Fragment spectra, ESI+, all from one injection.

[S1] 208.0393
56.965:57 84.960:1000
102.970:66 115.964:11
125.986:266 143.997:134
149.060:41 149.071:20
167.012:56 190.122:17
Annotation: Likely inorganic or metal-containing ion. RT = 70.1 min

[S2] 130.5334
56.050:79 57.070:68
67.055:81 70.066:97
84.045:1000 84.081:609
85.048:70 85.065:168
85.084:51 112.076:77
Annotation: No annotation. RT = 70.1 min

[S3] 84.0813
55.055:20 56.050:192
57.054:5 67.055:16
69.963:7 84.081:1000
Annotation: Mass differences fit C2H4 to 56.050. By mass alone: 67.055 C5H7+. RT = 70.1 min

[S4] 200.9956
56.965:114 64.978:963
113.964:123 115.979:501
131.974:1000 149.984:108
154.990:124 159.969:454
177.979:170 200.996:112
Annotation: Likely inorganic or metal-containing ion. RT = 70.1 min

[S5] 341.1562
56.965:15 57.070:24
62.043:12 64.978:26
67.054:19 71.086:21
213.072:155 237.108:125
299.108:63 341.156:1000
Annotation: By mass alone: 71.086 C5H11+, 67.054 C5H7+. RT = 70.1 min

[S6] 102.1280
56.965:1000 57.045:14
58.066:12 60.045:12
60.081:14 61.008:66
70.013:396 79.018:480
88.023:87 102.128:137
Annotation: Ion formula probably C6H16N+. The call may need more than this one scan. Some main peaks are unassigned, so the spectrum may be mixed. RT = 70.2 min

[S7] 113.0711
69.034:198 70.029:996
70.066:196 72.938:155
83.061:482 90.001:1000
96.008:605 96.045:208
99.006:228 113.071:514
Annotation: Ion formula probably C5H9N2O+. RT = 70.3 min.
Peaks:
  69.034: C4H5O+
  70.029: C3H4NO+
  70.066: C4H8N+
  83.061: C4H7N2+
  96.045: C5H6NO+
  113.071: precursor

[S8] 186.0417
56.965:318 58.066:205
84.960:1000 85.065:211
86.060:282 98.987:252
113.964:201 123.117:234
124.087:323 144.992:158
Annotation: Unassigned. RT = 70.4 min

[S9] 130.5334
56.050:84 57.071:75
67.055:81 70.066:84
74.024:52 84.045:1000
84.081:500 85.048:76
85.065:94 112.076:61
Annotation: Unknown. RT = 70.4 min

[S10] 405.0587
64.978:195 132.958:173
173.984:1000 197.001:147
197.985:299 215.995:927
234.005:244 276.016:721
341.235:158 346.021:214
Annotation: Mass differences fit C5H7NO3 to 276.016. RT = 70.5 min

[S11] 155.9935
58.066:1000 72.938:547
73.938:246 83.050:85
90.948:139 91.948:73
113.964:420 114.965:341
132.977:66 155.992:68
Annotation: No annotation. RT = 70.5 min

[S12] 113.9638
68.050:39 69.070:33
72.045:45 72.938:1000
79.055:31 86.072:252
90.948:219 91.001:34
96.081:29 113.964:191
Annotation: Probably not a sample metabolite as such: iron adduct ion, FeC2H4NO+. RT = 70.5 min

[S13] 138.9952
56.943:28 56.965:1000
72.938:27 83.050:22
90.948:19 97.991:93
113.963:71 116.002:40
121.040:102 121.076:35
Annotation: Likely inorganic or metal-containing ion. RT = 70.5 min

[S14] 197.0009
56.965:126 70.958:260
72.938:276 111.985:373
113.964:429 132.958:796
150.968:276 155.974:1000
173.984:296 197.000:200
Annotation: Likely inorganic or metal-containing ion. RT = 70.6 min

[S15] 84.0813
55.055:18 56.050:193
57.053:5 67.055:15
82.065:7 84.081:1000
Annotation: Mass differences fit C2H4 to 56.050. By mass alone: 67.055 C5H7+. RT = 70.6 min

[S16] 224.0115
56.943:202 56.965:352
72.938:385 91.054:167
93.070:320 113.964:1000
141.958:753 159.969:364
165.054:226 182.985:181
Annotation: Probably not a sample metabolite as such: iron adduct ion, FeC7H10N3O2+. RT = 70.7 min

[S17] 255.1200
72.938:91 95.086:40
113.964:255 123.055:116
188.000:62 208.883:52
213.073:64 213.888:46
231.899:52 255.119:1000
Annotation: Mass differences fit C3H6 to 213.073. By mass alone: 123.055 C6H7N2O+, 95.086 C7H11+. RT = 70.7 min

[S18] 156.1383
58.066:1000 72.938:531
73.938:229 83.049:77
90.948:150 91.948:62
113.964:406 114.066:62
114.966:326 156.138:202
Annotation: [M+H]+ of C9H17NO, probably Triacetonamine, CC1(C)CC(=O)CC(C)(C)N1. Some main peaks are unassigned, so the spectrum may be mixed. RT = 70.7 min

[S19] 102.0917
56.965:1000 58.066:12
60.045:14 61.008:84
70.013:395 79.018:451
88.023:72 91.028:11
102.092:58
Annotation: Ion formula probably C5H12NO+. Another ion of the same compound would help confirm this. Some main peaks are unassigned, so the spectrum may be mixed. RT = 70.7 min

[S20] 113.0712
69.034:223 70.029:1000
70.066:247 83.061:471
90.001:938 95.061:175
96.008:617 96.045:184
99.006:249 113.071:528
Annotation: Ion formula probably C5H9N2O+. RT = 70.7 min.
Peaks:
  69.034: C4H5O+
  70.029: C3H4NO+
  70.066: C4H8N+
  83.061: C4H7N2+
  95.061: C5H7N2+
  96.045: C5H6NO+
  113.071: precursor

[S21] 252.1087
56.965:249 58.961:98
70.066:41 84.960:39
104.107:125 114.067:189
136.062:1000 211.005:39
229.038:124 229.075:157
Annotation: Ion C10H14N5O3+, likely [M+H]+ of C10H13N5O3; structure open. RT = 70.8 min.
Peaks:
  70.066: C4H8N+
  114.067: C4H8N3O+
  136.062: C5H6N5+
Ranked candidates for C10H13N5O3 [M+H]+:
  5'-deoxyadenosine, CC1OC(n2cnc3c(N)ncnc32)C(O)C1O: 0.10
  cordycepin, Nc1ncnc2c1ncn2C1OC(CO)CC1O: 0.07
  not listed: 0.83

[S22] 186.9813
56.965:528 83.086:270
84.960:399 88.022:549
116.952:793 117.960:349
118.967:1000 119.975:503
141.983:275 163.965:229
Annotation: Likely inorganic or metal-containing ion. RT = 70.8 min

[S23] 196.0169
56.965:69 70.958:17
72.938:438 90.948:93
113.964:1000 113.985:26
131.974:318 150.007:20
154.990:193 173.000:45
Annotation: Likely inorganic or metal-containing ion. RT = 70.8 min

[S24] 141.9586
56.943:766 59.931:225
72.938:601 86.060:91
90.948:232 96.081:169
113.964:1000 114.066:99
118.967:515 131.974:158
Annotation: Likely inorganic or metal-containing ion. RT = 70.8 min

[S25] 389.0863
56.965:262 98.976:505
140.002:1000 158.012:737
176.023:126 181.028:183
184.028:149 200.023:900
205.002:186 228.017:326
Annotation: Probably not a sample metabolite as such: calcium adduct ion, CaC13H21N2O9+. RT = 70.8 min

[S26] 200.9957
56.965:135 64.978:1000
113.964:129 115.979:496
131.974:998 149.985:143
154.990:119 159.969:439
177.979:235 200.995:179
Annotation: Likely inorganic or metal-containing ion. RT = 70.9 min

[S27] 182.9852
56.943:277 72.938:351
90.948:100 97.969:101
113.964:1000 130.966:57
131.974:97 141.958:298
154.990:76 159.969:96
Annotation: Likely inorganic or metal-containing ion. RT = 70.9 min

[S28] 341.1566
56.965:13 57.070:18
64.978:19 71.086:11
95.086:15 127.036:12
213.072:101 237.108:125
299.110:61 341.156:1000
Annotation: Ion C15H26NaO7+, likely [M+Na]+ of C15H26O7; structure open. RT = 70.9 min

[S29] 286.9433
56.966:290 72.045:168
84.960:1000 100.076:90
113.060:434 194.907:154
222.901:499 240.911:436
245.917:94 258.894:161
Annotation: Likely inorganic or metal-containing ion. RT = 70.9 min

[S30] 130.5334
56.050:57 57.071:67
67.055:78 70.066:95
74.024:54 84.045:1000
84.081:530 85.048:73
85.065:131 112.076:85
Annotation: No annotation. RT = 71.0 min

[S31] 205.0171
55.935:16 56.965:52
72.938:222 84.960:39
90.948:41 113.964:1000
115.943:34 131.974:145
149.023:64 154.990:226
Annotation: Likely inorganic or metal-containing ion. RT = 71.0 min

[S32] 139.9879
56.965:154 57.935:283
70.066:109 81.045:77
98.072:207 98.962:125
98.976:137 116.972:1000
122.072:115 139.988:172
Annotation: Not annotated. RT = 71.1 min

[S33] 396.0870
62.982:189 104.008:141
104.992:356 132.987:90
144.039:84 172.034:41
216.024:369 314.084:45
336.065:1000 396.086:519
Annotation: Mass differences fit C2H4O2 to 336.065, C6H12O6 to 216.024. RT = 71.1 min

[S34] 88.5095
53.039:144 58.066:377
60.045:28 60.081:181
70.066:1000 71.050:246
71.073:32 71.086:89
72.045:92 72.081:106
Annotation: No annotation. RT = 71.1 min

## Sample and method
Mass spectrometer: Q Exactive Plus
Sample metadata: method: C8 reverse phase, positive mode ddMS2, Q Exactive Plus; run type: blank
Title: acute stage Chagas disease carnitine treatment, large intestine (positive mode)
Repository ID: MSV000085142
